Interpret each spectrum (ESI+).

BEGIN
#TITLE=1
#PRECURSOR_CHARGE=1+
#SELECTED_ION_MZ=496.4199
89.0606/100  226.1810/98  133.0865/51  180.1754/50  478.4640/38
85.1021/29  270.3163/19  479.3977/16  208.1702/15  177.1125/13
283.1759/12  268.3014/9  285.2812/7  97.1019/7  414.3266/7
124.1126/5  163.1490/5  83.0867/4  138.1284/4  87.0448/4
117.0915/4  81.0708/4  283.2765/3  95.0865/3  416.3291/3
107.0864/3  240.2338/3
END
Fragments with one fitting formula: 133.0865 C6H13O3+, 97.1019 C7H13+, 89.0606 C4H9O2+, 85.1021 C6H13+. Possible markers: 133.0865 (polyethylene glycol unit), 89.0606 (polyethylene glycol unit). RT = 564 s

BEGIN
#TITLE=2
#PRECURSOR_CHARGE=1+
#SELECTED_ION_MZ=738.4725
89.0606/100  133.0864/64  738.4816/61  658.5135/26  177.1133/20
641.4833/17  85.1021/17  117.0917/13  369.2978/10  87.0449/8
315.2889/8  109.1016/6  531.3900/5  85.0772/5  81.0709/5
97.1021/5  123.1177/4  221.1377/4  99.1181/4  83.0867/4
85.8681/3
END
Fragments with one fitting formula: 133.0864 C6H13O3+, 117.0917 C6H13O2+, 109.1016 C8H13+, 89.0606 C4H9O2+, 87.0449 C4H7O2+, 85.1021 C6H13+. Possible markers: 133.0864 (polyethylene glycol unit), 89.0606 (polyethylene glycol unit). RT = 547 s

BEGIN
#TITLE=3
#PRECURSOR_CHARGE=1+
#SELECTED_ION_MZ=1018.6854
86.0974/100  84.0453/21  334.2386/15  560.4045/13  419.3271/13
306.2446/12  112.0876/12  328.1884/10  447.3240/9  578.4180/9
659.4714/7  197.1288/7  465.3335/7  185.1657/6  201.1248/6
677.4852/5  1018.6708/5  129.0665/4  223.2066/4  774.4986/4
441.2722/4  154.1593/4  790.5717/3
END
Best ion formula, uncertain: C53H92N7O12+. Class: Peptidomimetics. (p = 0.84). RT = 513 s.
Peak assignments: 84.0453 C4H6NO+; 86.0974 C5H12N+; 112.0876 C5H10N3+; 129.0665 C5H9N2O2+; 185.1657 C10H21N2O+; 197.1288 C10H17N2O2+; 201.1248 C9H17N2O3+; 223.2066 C15H27O+; 306.2446 C19H32NO2+; 334.2386 C20H32NO3+; 465.3335 C26H45N2O5+; 560.4045 C27H54N5O7+; 578.4180 C32H56N3O6+

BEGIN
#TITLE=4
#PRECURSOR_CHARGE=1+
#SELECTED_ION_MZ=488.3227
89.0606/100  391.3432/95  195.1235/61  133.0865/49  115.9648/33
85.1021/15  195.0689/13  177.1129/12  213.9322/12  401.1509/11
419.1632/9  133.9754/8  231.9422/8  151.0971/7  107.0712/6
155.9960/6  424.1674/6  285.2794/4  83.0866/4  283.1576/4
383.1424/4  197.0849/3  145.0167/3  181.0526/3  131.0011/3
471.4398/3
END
Fragments with one fitting formula: 133.0865 C6H13O3+, 107.0712 C4H11O3+, 89.0606 C4H9O2+, 85.1021 C6H13+. Possible markers: 133.0865 (polyethylene glycol unit), 89.0606 (polyethylene glycol unit). RT = 548 s

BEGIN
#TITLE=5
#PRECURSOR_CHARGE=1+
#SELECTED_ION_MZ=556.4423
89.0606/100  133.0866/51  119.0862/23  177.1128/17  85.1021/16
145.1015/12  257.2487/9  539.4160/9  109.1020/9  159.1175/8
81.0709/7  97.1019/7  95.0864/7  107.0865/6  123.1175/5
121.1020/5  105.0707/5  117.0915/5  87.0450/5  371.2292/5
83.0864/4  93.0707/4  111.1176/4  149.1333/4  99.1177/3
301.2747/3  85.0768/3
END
Tentatively Octaethylene glycol monododecyl ether, CCCCCCCCCCCCOCCOCCOCCOCCOCCOCCOCCOCCO or a related isomer (C28H58O9, [M+NH4]+). Class: Organooxygen compounds. (p = 0.52). RT = 511 s.
Ranked candidates for C28H58O9 [M+NH4]+: Octaethylene glycol monododecyl ether, CCCCCCCCCCCCOCCOCCOCCOCCOCCOCCOCCOCCO, p=33%; other, p=67%
Peak assignments: 81.0709 C6H9+; 83.0864 C6H11+; 85.1021 C6H13+; 87.0450 C4H7O2+; 89.0606 C4H9O2+; 93.0707 C7H9+; 95.0864 C7H11+; 97.1019 C7H13+; 105.0707 C8H9+; 107.0865 C8H11+; 109.1020 C8H13+; 117.0915 C6H13O2+; 119.0862 C9H11+; 121.1020 C9H13+; 123.1175 C9H15+; 133.0866 C6H13O3+; 145.1015 C11H13+; 159.1175 C12H15+; 177.1128 C8H17O4+; 257.2487 C16H33O2+; 371.2292 C16H35O9+ (loss of C12H27N); 539.4160 C28H59O9+ (loss of NH3)

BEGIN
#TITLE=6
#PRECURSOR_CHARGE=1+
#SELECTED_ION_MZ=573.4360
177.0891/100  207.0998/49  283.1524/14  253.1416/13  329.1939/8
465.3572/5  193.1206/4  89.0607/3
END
Tentative formulas, best first: C30H62NaO8+ (score 0.47, explains 94%). RT = 527 s

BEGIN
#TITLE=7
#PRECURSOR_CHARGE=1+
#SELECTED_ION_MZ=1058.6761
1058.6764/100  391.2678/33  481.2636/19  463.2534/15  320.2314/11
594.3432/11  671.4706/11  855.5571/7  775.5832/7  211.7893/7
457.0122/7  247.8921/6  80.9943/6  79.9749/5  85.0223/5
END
Tentatively CCCCCCCCCCCCC1CC(=O)NC(CCC(=O)O)C(=O)NC(CC(C)C)C(=O)NC(CC(C)C)C(=O)NC(C(C)C)C(=O)NC(CC(=O)O)C(=O)NC(CC(C)C)C(=O)NC(CC(C)C)C(=O)O1 or a related isomer (C53H93N7O13, [M+Na]+). Class: Peptidomimetics. (p = 0.51). RT = 544 s.
Ranked candidates for C53H93N7O13 [M+Na]+: CC(C)CCCCCCCCCCC1OC(=O)C(CC(C)C)NC(=O)C(CC(C)C)NC(=O)C(CC(=O)O)NC(=O)C(C(C)C)NC(=O)C(CC(C)C)NC(=O)C(CC(C)C)NC(=O)C(CCC(=O)O)NC1=O, p=17%; CCCCCCCCCCCCC1CC(=O)NC(CCC(=O)O)C(=O)NC(CC(C)C)C(=O)NC(CC(C)C)C(=O)NC(C(C)C)C(=O)NC(CC(=O)O)C(=O)NC(CC(C)C)C(=O)NC(CC(C)C)C(=O)O1, p=4%; other, p=79%
Peak assignments: 80.9943 C2H2NaO2+; 391.2678 C16H35N6O5+; 1058.6764 precursor

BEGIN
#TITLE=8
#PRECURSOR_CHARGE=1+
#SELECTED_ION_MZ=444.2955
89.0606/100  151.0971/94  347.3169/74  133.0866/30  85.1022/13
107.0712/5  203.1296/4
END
Fragments with one fitting formula: 133.0866 C6H13O3+, 107.0712 C4H11O3+, 89.0606 C4H9O2+, 85.1022 C6H13+. Possible markers: 133.0866 (polyethylene glycol unit), 89.0606 (polyethylene glycol unit). Tentative formulas, best first: C21H43NNaO7+ (score 0.15, explains 95%). RT = 553 s

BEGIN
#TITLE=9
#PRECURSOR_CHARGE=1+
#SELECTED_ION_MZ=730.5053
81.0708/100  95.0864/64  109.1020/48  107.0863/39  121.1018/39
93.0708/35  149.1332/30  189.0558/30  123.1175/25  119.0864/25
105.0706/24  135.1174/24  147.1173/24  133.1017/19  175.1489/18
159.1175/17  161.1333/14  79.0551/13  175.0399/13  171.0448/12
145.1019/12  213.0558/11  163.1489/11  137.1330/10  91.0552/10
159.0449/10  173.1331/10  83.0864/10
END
Tentative formulas, best first: C39H73NO9P+ (score 0.68, explains 100%); C46H68NO6+ (score 0.09, explains 100%). Top candidate: [M+H]+ of C39H72NO9P. Assuming C39H73NO9P+: main product ions: 213.0558 C13H9O3+, 189.0558 C11H9O3+, 175.1489 C13H19+, 175.0399 C10H7O3+, 173.1331 C13H17+, 171.0448 C11H7O2+, 163.1489 C12H19+, 161.1333 C12H17+, 159.1175 C12H15+, 159.0449 C10H7O2+, 149.1332 C11H17+, 147.1173 C11H15+, 145.1019 C11H13+, 137.1330 C10H17+, 135.1174 C10H15+, 133.1017 C10H13+, 123.1175 C9H15+, 121.1018 C9H13+, 119.0864 C9H11+, 109.1020 C8H13+, 107.0863 C8H11+, 105.0706 C8H9+, 95.0864 C7H11+, 93.0708 C7H9+, 91.0552 C7H7+, 83.0864 C6H11+, 81.0708 C6H9+, 79.0551 C6H7+. RT = 535 s

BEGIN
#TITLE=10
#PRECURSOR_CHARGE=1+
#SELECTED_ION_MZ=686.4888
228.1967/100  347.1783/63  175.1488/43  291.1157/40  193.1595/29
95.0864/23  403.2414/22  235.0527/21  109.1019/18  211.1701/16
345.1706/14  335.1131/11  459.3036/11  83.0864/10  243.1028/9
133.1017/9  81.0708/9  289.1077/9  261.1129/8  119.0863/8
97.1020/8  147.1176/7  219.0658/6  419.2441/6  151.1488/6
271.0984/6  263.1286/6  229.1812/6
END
Fragments with one fitting formula: 151.1488 C11H19+, 147.1176 C11H15+, 133.1017 C10H13+, 119.0863 C9H11+, 109.1019 C8H13+, 97.1020 C7H13+, 95.0864 C7H11+, 83.0864 C6H11+, 81.0708 C6H9+. RT = 511 s

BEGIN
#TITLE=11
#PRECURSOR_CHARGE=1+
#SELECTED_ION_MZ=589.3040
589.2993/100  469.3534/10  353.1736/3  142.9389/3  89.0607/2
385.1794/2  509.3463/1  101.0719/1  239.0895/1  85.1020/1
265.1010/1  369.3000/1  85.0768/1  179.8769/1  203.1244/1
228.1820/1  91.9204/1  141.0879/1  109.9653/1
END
Precursor loses SO3 to 509.3463. Fragments with one fitting formula: 101.0719 C4H9N2O+, 89.0607 C4H9O2+, 85.1020 C6H13+, 85.0768 C4H9N2+. Possible markers: 89.0607 (polyethylene glycol unit). RT = 555 s

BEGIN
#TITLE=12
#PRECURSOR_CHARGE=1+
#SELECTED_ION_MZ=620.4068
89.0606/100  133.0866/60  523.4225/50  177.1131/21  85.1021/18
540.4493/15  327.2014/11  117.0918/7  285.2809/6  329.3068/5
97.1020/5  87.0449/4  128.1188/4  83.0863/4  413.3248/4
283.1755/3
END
Likely CCCCCCCCCCCCCCOCCOCCOCCOCCOCCOCCOCCOS(=O)(=O)O or a close isomer (C28H58O11S, [M+NH4]+). Class: Organic sulfuric acids and derivatives. (p = 0.72). RT = 565 s.
Ranked candidates for C28H58O11S [M+NH4]+: CCCCCCCCCCCCCCOCCOCCOCCOCCOCCOCCOCCOS(=O)(=O)O, p=72%; other, p=28%
Peak assignments: 83.0863 C6H11+; 85.1021 C6H13+; 87.0449 C4H7O2+; 89.0606 C4H9O2+; 97.1020 C7H13+; 117.0918 C6H13O2+; 133.0866 C6H13O3+; 177.1131 C8H17O4+; 285.2809 C18H37O2+; 327.2014 C18H31O3S+; 329.3068 C20H41O3+; 523.4225 C28H59O8+ (loss of H3NO3S)

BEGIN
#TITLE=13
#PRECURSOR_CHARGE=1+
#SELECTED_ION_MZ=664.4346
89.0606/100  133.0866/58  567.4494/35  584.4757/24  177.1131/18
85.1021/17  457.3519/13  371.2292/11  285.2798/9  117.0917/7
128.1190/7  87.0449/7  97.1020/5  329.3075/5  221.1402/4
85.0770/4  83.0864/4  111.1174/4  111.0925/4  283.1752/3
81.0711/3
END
Tentatively CCCCCCCCCCCCCCOCCOCCOCCOCCOCCOCCOCCOCCOS(=O)(=O)O or a related isomer (C30H62O12S, [M+NH4]+). Class: Organic sulfuric acids and derivatives. (p = 0.69). RT = 558 s.
Ranked candidates for C30H62O12S [M+NH4]+: CCCCCCCCCCCCCCOCCOCCOCCOCCOCCOCCOCCOCCOS(=O)(=O)O, p=69%; other, p=31%
Peak assignments: 85.1021 C6H13+; 87.0449 C4H7O2+; 89.0606 C4H9O2+; 97.1020 C7H13+; 117.0917 C6H13O2+; 133.0866 C6H13O3+; 177.1131 C8H17O4+; 221.1402 C10H21O5+; 285.2798 C18H37O2+; 329.3075 C20H41O3+; 371.2292 C16H35O9+; 567.4494 C30H63O9+ (loss of H3NO3S)

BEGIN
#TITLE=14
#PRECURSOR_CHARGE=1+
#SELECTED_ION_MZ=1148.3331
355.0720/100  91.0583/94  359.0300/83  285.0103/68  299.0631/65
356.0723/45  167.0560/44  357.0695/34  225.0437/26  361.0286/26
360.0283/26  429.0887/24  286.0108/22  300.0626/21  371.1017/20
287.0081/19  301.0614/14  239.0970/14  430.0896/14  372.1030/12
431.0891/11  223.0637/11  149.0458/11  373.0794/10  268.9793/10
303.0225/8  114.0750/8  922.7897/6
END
Reads as siloxane background ion. (p = 0.95). RT = 531 s

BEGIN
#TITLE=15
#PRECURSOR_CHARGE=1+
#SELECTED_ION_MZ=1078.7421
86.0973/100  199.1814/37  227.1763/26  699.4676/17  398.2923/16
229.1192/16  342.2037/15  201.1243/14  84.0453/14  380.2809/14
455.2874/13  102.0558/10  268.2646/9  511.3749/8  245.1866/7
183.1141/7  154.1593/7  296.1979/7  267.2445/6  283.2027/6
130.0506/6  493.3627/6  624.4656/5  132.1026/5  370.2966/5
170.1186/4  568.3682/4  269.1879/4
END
Tentatively pumilacidin C, CCC(C)C1NC(=O)C(CC(C)C)NC(=O)C(CC(=O)O)NC(=O)C(CC(C)C)NC(=O)C(CC(C)C)NC(=O)C(CC(C)C)NC(=O)C(CCC(=O)O)NC(=O)CC(CCCCCCCCCCCC(C)C)OC1=O or a related isomer (C56H99N7O13, [M+H]+). Class: Peptidomimetics. (p = 0.51). RT = 518 s.
Ranked candidates for C56H99N7O13 [M+H]+: pumilacidin C, CCC(C)C1NC(=O)C(CC(C)C)NC(=O)C(CC(=O)O)NC(=O)C(CC(C)C)NC(=O)C(CC(C)C)NC(=O)C(CC(C)C)NC(=O)C(CCC(=O)O)NC(=O)CC(CCCCCCCCCCCC(C)C)OC1=O, p=29%; other, p=71%
Peak assignments: 84.0453 C4H6NO+; 86.0973 C5H12N+; 102.0558 C4H8NO2+; 130.0506 C5H8NO3+; 132.1026 C6H14NO2+; 154.1593 C10H20N+; 170.1186 C9H16NO2+; 183.1141 C9H15N2O2+; 199.1814 C11H23N2O+; 201.1243 C9H17N2O3+; 227.1763 C12H23N2O2+; 229.1192 C10H17N2O4+; 245.1866 C12H25N2O3+; 267.2445 C16H31N2O+; 268.2646 C17H34NO+; 269.1879 C14H25N2O3+; 283.2027 C15H27N2O3+; 296.1979 C15H26N3O3+; 342.2037 C16H28N3O5+; 370.2966 C21H40NO4+; 380.2809 C22H38NO4+; 493.3627 C23H49N4O7+; 624.4656 C39H62NO5+

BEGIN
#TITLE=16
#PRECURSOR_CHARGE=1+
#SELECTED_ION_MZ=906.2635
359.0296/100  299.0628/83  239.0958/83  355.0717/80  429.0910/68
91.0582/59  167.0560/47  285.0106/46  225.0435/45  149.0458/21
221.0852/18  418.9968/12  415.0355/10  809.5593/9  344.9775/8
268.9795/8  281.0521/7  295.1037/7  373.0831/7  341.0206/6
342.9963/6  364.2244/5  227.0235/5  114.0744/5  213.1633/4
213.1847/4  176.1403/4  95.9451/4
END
Reads as siloxane background ion. (p = 0.95). RT = 555 s

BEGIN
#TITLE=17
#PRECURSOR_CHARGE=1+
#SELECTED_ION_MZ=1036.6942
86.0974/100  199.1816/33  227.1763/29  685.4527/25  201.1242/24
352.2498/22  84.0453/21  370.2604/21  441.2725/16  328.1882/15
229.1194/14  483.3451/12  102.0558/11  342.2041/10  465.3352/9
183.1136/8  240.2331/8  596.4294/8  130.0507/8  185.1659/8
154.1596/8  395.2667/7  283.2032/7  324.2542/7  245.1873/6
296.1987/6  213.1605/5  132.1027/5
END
Likely formula C53H93N7O13 ([M+H]+, ion C53H94N7O13+). Class: Peptidomimetics. (p = 0.98). RT = 512 s.
Ranked candidates for C53H93N7O13 [M+H]+: CCCCCCCCCCCCC1CC(=O)NC(CCC(=O)O)C(=O)NC(CC(C)C)C(=O)NC(CC(C)C)C(=O)NC(C(C)C)C(=O)NC(CC(=O)O)C(=O)NC(CC(C)C)C(=O)NC(CC(C)C)C(=O)O1, p=7%; Surfactin C, CC(C)CCCCCCCCCC1CC(O)=NC(CCC(=O)O)C(O)=NC(CC(C)C)C(O)=NC(CC(C)C)C(O)=NC(C(C)C)C(O)=NC(CC(=O)O)C(O)=NC(CC(C)C)C(O)=NC(CC(C)C)C(=O)O1, p=6%; CC(C)CCCCCCCCCCC1OC(=O)C(CC(C)C)NC(=O)C(CC(C)C)NC(=O)C(CC(=O)O)NC(=O)C(C(C)C)NC(=O)C(CC(C)C)NC(=O)C(CC(C)C)NC(=O)C(CCC(=O)O)NC1=O, p=4%; other, p=83%
Peak assignments: 84.0453 C4H6NO+; 86.0974 C5H12N+; 102.0558 C4H8NO2+; 130.0507 C5H8NO3+; 132.1027 C6H14NO2+; 154.1596 C10H20N+; 183.1136 C9H15N2O2+; 185.1659 C10H21N2O+; 199.1816 C11H23N2O+; 201.1242 C9H17N2O3+; 213.1605 C11H21N2O2+; 227.1763 C12H23N2O2+; 229.1194 C10H17N2O4+; 240.2331 C15H30NO+; 245.1873 C12H25N2O3+; 283.2032 C15H27N2O3+; 296.1987 C15H26N3O3+; 324.2542 C19H34NO3+; 328.1882 C15H26N3O5+

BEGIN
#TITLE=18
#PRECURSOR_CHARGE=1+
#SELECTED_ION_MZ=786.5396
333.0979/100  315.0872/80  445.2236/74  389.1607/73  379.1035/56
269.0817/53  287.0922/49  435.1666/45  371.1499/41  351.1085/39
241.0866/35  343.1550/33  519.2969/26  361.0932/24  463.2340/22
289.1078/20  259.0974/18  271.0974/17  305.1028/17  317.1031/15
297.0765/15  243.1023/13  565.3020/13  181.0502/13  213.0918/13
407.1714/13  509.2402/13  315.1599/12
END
No annotation. RT = 516 s

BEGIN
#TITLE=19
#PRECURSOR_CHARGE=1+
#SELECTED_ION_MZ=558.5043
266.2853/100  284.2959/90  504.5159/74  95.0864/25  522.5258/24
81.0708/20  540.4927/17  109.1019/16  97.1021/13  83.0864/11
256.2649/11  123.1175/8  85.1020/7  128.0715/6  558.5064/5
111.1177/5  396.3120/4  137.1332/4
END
Precursor loses H2O to 540.4927. Fragments with one fitting formula: 128.0715 C6H10NO2+, 123.1175 C9H15+, 111.1177 C8H15+, 109.1019 C8H13+, 97.1021 C7H13+, 95.0864 C7H11+, 85.1020 C6H13+, 83.0864 C6H11+, 81.0708 C6H9+. RT = 536 s

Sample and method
Organisms in the study include: Epicoccum, Bacillus
Acquired on: Q Exactive
Preparation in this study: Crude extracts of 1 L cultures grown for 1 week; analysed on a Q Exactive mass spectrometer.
Time: 1 week
Material: crude extract of culture
Project: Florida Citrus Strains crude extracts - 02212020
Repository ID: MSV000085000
